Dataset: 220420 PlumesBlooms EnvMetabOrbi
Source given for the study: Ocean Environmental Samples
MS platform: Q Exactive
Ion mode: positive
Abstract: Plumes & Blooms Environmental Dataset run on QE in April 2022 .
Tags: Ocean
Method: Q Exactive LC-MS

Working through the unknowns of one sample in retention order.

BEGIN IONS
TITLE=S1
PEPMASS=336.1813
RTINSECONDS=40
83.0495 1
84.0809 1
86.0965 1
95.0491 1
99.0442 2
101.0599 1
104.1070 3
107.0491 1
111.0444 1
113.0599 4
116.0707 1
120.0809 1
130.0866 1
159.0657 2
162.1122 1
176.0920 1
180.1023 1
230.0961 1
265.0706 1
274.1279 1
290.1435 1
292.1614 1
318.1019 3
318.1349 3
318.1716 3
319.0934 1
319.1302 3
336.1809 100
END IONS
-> Neutral losses: H2O to 318.1716. Low-mass fragments fit 159.0657 C7H11O4+, 120.0809 C8H10N+, 116.0707 C5H10NO2+, 113.0599 C6H9O2+, 104.1070 C5H14NO+, 99.0442 C5H7O2+, 95.0491 C6H7O+, 86.0965 C5H12N+.

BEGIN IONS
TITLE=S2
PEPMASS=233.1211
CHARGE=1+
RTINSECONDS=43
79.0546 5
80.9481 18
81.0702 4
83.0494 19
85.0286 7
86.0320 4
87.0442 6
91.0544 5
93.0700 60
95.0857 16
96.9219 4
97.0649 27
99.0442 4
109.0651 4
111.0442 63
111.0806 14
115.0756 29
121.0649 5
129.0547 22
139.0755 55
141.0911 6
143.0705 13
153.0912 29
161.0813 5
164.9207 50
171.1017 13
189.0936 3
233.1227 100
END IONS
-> Low-mass fragments fit 171.1017 C9H15O3+, 143.0705 C7H11O3+, 129.0547 C6H9O3+, 115.0756 C6H11O2+, 111.0806 C7H11O+, 97.0649 C6H9O+, 95.0857 C7H11+, 83.0494 C5H7O+. Candidate ion formulas, none certain: C11H21O3S+ (85% of fragment height).

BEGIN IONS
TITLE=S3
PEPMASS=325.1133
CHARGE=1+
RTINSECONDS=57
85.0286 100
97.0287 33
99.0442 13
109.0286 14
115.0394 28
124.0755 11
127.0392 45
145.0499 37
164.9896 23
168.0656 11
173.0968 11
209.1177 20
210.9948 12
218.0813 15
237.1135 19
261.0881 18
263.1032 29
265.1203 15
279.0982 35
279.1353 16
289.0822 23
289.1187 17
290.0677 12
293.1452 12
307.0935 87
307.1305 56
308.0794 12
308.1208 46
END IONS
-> Neutral losses: C6H12O6 to 145.0499. Main product ions: 127.0392 C6H7O3+, 85.0286 C4H5O2+. Ion formula probably C12H21O10+.

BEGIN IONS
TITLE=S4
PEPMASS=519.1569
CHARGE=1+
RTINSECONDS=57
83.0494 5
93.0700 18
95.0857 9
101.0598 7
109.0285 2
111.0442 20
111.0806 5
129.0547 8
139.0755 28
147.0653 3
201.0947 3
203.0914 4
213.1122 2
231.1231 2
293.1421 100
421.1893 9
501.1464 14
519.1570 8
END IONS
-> Neutral losses: H2O to 501.1464. Low-mass fragments fit 139.0755 C8H11O2+, 129.0547 C6H9O3+, 111.0806 C7H11O+, 111.0442 C6H7O2+, 101.0598 C5H9O2+, 95.0857 C7H11+, 93.0700 C7H9+, 83.0494 C5H7O+. Candidate ion formulas, none certain: C26H28N2NaO6S+ (100% of fragment height).

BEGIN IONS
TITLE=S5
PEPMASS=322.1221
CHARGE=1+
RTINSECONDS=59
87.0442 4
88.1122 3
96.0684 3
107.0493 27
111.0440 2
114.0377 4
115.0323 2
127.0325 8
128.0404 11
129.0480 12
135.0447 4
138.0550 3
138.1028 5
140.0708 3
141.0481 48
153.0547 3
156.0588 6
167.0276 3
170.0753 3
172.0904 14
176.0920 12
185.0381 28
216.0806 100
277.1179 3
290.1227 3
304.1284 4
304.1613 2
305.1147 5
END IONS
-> Candidate ion formulas, none certain: C15H20N3O3S+ (83% of fragment height). Top candidate: [M+H]+ of C15H19N3O3S. Assuming C15H20N3O3S+: main product ions: 216.0806 C8H14N3O2S+, 141.0481 C6H9N2S+.

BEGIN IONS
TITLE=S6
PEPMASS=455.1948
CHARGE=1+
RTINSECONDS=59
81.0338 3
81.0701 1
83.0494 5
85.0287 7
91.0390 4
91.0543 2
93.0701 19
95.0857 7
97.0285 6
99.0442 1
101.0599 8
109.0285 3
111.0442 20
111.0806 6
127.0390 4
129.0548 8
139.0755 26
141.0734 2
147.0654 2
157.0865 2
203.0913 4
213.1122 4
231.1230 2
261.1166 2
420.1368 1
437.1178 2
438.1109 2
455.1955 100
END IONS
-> Low-mass fragments fit 139.0755 C8H11O2+, 129.0548 C6H9O3+, 111.0442 C6H7O2+, 101.0599 C5H9O2+, 97.0285 C5H5O2+, 95.0857 C7H11+, 93.0701 C7H9+, 85.0287 C4H5O2+. Candidate ion formulas, none certain: C19H35O10S+ (95% of fragment height).

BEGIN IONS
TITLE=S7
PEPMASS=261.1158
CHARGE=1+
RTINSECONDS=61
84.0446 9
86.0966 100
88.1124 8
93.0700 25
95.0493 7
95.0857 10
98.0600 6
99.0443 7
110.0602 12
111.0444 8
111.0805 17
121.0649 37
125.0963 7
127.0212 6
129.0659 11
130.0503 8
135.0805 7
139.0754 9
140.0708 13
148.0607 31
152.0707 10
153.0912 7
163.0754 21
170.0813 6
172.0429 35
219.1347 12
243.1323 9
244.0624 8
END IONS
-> Low-mass fragments fit 153.0912 C9H13O2+, 148.0607 C5H10NO4+, 139.0754 C8H11O2+, 125.0963 C8H13O+, 111.0805 C7H11O+, 111.0444 C6H7O2+, 95.0857 C7H11+, 93.0700 C7H9+.

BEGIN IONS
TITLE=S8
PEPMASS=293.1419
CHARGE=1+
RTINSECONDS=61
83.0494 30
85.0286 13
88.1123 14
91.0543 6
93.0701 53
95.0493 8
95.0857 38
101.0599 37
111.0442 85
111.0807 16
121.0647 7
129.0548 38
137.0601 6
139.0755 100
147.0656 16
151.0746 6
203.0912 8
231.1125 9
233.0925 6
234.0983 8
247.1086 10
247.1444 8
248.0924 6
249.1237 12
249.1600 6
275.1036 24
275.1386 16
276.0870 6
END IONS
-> Low-mass fragments fit 147.0656 C6H11O4+, 129.0548 C6H9O3+, 111.0807 C7H11O+, 101.0599 C5H9O2+, 95.0857 C7H11+, 93.0701 C7H9+, 88.1123 C5H14N+, 83.0494 C5H7O+.
